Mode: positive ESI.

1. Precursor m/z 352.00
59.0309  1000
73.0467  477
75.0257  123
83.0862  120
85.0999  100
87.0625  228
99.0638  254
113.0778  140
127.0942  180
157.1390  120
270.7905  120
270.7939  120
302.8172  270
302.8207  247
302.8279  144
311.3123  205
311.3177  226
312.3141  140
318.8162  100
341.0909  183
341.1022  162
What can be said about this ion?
Reads as inorganic or metal-containing ion. A better scan would help confirm this. Confidence 0.78. Observed at 23.7 min.

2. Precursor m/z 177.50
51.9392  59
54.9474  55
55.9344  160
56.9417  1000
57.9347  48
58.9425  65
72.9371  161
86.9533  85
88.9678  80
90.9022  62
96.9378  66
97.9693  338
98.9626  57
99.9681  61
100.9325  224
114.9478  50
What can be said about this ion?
Reads as inorganic or metal-containing ion. A better scan would help confirm this. Confidence 0.78. Observed at 23.3 min.

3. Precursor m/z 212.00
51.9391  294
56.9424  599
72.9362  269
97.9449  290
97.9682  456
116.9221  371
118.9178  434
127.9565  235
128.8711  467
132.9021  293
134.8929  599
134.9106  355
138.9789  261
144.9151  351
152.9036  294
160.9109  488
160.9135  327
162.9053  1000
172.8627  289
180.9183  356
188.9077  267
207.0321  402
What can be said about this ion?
Reads as inorganic or metal-containing ion. A better scan would help confirm this. Confidence 0.78. Observed at 23.3 min.

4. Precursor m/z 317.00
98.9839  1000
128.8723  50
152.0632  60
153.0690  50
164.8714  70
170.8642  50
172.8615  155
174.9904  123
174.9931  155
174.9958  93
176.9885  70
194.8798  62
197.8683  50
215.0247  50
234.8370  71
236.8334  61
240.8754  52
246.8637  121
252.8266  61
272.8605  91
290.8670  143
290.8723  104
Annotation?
Reads as inorganic or metal-containing ion. Confidence 0.65. Observed at 23.3 min.

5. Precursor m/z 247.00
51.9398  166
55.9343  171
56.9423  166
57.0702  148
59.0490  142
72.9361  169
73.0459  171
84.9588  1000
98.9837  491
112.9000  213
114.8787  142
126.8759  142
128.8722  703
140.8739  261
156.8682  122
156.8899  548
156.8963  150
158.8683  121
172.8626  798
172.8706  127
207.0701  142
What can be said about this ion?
Reads as inorganic or metal-containing ion. A better scan would help confirm this. Confidence 0.78. Observed at 23.2 min.

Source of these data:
Source given for the study: Water
Sample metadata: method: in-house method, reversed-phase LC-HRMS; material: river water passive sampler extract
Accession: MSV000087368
